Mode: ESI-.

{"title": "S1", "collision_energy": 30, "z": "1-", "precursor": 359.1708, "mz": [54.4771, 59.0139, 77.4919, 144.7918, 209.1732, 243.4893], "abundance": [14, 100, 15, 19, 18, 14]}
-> The ion is C17H27O8-. This scan alone may not settle the call. The spectrum may be mixed. RT 1635 s.
Peaks: 59.0139 C2H3O2-

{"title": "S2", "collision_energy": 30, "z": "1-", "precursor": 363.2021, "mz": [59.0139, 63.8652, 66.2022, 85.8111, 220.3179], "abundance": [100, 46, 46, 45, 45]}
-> The ion is C17H31O8-. This scan alone may not settle the call. Much of the strong signal is not assigned to this ion. The spectrum may be mixed. RT 1634 s.

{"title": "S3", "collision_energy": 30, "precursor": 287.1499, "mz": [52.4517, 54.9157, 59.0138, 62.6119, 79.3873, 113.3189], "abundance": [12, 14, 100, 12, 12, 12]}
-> Tentative composition C14H23O6-. The spectrum may be mixed. RT 1634 s.
Peaks: 59.0138 C2H3O2-

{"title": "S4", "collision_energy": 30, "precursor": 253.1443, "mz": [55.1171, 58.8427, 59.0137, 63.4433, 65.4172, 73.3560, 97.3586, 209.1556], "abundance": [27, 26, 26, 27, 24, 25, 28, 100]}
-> C14H21O4-; most likely C14H22O4 as [M-H]-. No structure assigned. The spectrum may be mixed. RT 1635 s.

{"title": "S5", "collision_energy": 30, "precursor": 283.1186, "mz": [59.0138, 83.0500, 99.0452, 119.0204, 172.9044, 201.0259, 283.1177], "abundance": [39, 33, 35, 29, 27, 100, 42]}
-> Tentative composition C14H19O6-. Another ion of the same compound would help confirm this. The spectrum may be mixed. RT 1636 s.

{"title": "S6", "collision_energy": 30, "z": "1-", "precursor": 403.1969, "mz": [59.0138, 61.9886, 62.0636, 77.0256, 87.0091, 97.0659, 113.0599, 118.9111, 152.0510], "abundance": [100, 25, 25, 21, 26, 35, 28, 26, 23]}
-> Tentative composition C19H31O9-. This scan alone may not settle the call. RT 1634 s.
Peaks: 113.0599 C6H9O2-; 97.0659 C6H9O-; 87.0091 C3H3O3-; 59.0138 C2H3O2-

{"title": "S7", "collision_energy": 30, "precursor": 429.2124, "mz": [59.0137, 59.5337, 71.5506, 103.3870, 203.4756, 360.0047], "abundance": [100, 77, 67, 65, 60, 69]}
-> Tentative composition C21H33O9-. This scan alone may not settle the call. Much of the strong signal is not assigned to this ion. The spectrum may be mixed. RT 1637 s.

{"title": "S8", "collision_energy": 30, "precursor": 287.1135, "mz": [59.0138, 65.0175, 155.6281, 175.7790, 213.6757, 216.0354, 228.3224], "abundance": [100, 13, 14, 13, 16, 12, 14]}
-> Tentative composition C13H19O7-. RT 1635 s.
Peaks: 59.0138 C2H3O2-

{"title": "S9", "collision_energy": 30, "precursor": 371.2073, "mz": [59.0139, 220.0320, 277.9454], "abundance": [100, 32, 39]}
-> The ion is C19H31O7-. The spectrum may be mixed. RT 1635 s.
Peaks: 59.0139 C2H3O2-

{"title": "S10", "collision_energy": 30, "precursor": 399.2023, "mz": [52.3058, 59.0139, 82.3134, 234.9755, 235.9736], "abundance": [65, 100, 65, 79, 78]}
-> Tentative composition C20H31O8-. This scan alone may not settle the call. Much of the strong signal is not assigned to this ion. The spectrum may be mixed. RT 1635 s.

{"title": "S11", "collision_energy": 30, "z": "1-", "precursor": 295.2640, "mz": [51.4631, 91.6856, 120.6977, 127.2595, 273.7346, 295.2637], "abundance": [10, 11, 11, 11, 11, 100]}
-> Tentative composition C19H35O2-. This scan alone may not settle the call. RT 1636 s.

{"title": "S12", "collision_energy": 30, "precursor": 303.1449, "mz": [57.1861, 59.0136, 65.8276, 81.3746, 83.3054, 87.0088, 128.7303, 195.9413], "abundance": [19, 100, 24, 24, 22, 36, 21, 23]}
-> Tentative composition C14H23O7-. The spectrum may be mixed. RT 1635 s.
Peaks: 87.0088 C3H3O3-; 59.0136 C2H3O2-

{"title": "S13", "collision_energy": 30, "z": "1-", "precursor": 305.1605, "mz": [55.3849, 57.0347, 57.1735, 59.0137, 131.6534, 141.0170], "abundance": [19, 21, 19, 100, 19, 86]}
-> Tentative composition C14H25O7-. This scan alone may not settle the call. Much of the strong signal is not assigned to this ion. The spectrum may be mixed. RT 1635 s.

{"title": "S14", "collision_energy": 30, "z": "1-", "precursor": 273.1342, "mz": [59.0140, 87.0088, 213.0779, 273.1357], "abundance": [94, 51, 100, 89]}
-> The ion is C13H21O6-. RT 1634 s.
Peaks: 273.1357 C13H21O6- precursor; 87.0088 C3H3O3-; 59.0140 C2H3O2-

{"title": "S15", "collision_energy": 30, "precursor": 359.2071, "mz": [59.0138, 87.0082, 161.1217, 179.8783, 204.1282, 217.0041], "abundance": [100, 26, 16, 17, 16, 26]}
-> Tentative composition C18H31O7-. This scan alone may not settle the call. The spectrum may be mixed. RT 1633 s.
Peaks: 87.0082 C3H3O3-; 59.0138 C2H3O2-

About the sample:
Source: Caenorhabditis elegans
Instrument: Thermo Orbitrap ID-X Tribrid
Sample metadata: material: whole worms (day 1 adults); medium: NGM plates with OP50, 51 mM NaCl; method: negative mode lipidomics, C18; time: day 1 adult; genotype: osm-8(dr170) mutant; chromatography: Reversed phase; Thermo Accucore Vanquish C18+ UHPLC (100 x 2.1mm, 1.5um)
Data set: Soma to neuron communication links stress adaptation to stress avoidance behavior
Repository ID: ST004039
